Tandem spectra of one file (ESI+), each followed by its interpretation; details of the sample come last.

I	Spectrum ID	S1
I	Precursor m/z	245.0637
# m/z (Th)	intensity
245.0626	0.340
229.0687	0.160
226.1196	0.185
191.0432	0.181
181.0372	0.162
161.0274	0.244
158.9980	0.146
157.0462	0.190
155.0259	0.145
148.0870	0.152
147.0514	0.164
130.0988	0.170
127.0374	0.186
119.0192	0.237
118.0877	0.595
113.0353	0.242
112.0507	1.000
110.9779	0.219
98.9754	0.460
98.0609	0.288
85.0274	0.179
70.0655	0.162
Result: Fragments with one fitting formula: 70.0655 C4H8N+. No confident formula. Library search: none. Retention time: 14 s.

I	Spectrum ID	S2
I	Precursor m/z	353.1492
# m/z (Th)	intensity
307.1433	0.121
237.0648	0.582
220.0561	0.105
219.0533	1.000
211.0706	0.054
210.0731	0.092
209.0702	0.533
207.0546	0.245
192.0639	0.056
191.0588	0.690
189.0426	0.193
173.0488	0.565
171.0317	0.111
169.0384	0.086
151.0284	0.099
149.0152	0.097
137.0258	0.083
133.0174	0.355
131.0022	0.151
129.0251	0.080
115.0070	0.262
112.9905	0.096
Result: Precursor loses CH2O2 to 307.1433. Formula candidates: C12H25N4O6S+ (score 0.12, explains 100%). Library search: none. Retention time: 49 s.

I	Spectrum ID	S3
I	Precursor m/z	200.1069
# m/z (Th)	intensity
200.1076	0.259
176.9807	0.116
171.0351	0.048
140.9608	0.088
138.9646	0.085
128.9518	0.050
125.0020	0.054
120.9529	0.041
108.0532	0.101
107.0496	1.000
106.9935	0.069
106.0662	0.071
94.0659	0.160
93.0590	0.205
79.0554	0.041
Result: Formula candidates: C13H14NO+ (score 0.95, explains 49%). Top candidate: [M+H]+ of C13H13NO. If C13H14NO+: main product ions: 107.0496 C7H7O+, 106.0662 C7H8N+, 94.0659 C6H8N+, 79.0554 C6H7+. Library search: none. Retention time: 91 s.

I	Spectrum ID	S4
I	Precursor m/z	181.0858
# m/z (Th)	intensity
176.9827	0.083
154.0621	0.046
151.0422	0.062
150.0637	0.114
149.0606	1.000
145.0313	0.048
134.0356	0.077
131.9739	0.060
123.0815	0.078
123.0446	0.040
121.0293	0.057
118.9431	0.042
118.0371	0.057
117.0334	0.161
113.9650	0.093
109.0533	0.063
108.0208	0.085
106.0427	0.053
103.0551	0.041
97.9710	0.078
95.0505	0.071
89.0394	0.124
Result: Precursor loses CH4O to 149.0606. Fragment formulas: 149.0606 C9H9O2+, 123.0815 C8H11O+, 121.0293 C7H5O2+, 117.0334 C8H5O+, 95.0505 C6H7O+, 89.0394 C7H5+. Likely formula C10H12O3 ([M+H]+, ion C10H13O3+). Retention time: 155 s.

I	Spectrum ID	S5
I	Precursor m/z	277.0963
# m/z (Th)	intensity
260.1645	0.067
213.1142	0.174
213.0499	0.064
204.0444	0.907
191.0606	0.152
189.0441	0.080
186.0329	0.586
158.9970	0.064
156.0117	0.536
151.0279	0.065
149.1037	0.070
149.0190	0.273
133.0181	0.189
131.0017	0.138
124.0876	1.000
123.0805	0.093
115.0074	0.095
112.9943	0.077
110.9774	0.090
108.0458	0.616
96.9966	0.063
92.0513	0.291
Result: Reads as calcium adduct ion (CaC8H19N3O5+). Retention time: 167 s.

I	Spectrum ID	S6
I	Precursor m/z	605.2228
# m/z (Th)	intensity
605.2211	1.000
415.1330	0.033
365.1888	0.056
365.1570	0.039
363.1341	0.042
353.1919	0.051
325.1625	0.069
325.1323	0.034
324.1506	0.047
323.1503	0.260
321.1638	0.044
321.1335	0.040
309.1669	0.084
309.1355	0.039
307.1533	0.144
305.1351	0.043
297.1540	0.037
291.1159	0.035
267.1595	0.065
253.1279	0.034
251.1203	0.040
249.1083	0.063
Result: Fragments: 363.1341 C15H23O10+, 249.1083 C12H18NaO4+. Tentatively Lyoniresinol 9'-glucoside, COc1cc(C2c3c(cc(OC)c(O)c3OC)CC(CO)C2COC2OC(CO)C(O)C(O)C2O)cc(OC)c1O or a related isomer (C28H38O13, [M+Na]+). Retention time: 194 s.
Chance of each structure for C28H38O13 [M+Na]+: Lyoniresinol 9'-glucoside, COc1cc(C2c3c(cc(OC)c(O)c3OC)CC(CO)C2COC2OC(CO)C(O)C(O)C2O)cc(OC)c1O: 58%; other: 42%

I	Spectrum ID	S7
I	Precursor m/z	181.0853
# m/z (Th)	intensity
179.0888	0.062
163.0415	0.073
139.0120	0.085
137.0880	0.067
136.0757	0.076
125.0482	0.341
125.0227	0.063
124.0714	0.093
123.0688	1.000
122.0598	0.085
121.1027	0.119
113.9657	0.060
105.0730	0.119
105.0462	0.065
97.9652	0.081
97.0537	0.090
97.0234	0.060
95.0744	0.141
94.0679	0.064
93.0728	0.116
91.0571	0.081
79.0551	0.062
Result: Fragments with one fitting formula: 121.1027 C9H13+, 79.0551 C6H7+. No confident formula. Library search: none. Retention time: 194 s.

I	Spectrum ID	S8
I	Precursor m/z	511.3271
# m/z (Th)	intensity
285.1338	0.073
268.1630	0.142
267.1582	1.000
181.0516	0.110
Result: Ion formula C26H48NaO8+; adduct and structure open. A better scan would help confirm this. Retention time: 211 s.

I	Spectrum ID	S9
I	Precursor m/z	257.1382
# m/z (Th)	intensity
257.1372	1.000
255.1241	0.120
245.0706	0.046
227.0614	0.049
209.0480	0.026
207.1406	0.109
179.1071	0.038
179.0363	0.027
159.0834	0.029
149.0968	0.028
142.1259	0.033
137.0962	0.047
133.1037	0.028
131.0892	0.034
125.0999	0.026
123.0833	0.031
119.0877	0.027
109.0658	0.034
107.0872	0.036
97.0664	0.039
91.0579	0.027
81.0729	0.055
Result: Fragments with one fitting formula: 107.0872 C8H11+. No confident formula. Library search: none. Retention time: 215 s.

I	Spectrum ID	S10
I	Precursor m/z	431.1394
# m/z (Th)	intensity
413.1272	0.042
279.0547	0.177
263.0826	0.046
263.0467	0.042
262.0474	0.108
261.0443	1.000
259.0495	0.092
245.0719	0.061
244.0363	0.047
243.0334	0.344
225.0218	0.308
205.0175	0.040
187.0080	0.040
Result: Reads as iron adduct ion (FeC18H31O8+). Retention time: 217 s.

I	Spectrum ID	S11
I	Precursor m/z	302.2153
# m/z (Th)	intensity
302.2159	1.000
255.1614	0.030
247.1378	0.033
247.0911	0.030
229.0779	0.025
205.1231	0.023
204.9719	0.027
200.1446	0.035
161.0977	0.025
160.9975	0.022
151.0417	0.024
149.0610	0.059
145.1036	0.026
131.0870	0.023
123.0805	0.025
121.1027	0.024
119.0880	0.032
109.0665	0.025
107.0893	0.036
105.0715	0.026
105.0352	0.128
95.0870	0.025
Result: Fragments with one fitting formula: 121.1027 C9H13+, 95.0870 C7H11+. Formula candidates: C16H32NO2S+ (score 0.19, explains 61%). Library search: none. Retention time: 238 s.

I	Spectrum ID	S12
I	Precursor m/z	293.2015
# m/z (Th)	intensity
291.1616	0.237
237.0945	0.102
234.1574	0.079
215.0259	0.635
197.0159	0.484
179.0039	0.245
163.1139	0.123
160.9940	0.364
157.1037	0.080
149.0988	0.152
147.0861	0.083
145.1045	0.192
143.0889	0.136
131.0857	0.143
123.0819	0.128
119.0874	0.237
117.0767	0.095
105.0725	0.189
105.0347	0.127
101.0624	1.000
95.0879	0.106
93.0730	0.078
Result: No confident formula. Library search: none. Retention time: 250 s.

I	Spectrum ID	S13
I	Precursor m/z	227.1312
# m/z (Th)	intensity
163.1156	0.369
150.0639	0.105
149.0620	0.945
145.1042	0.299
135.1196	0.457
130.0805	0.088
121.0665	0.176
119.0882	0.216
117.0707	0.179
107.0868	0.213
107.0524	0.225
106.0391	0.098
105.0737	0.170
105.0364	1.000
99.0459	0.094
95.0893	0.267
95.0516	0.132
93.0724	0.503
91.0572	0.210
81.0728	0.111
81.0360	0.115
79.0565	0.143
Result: Precursor loses CH2O2 + H2O to 163.1156, C5H8O4 to 95.0893, C6H10O4 to 81.0728. Fragments with one fitting formula: 107.0868 C8H11+. No confident formula. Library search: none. Retention time: 253 s.

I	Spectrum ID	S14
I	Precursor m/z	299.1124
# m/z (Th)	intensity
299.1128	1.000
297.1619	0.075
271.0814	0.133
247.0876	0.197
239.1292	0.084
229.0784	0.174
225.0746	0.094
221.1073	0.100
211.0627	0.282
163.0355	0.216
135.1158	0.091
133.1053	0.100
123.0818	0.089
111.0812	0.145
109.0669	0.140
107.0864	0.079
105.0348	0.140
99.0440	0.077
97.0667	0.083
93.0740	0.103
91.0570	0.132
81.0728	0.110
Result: Precursor loses C2H4 to 271.0814, C6H8O6 to 123.0818. Fragments with one fitting formula: 109.0669 C7H9O+, 107.0864 C8H11+, 97.0667 C6H9O+. No confident formula. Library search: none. Retention time: 261 s.

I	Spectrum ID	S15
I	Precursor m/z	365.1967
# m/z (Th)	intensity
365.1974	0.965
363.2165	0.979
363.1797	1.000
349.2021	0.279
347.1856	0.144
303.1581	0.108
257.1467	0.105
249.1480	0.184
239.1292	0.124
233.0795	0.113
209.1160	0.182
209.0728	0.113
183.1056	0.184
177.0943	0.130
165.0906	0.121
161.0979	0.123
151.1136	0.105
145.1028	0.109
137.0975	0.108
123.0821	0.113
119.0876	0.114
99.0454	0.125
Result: Precursor loses H2O to 347.1856. Main product ions: 347.1856 C20H27O5+, 249.1480 C15H21O3+, 209.1160 C12H17O3+. Best ion formula, uncertain: C20H29O6+. Retention time: 267 s.

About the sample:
Instrument: maXis
Study design: Test of swab sampling for the International Space Station project. Swabs were loaded at different dose levels and compared with transfer controls, plate blanks and pooled QC samples.
Material: swab
Dataset: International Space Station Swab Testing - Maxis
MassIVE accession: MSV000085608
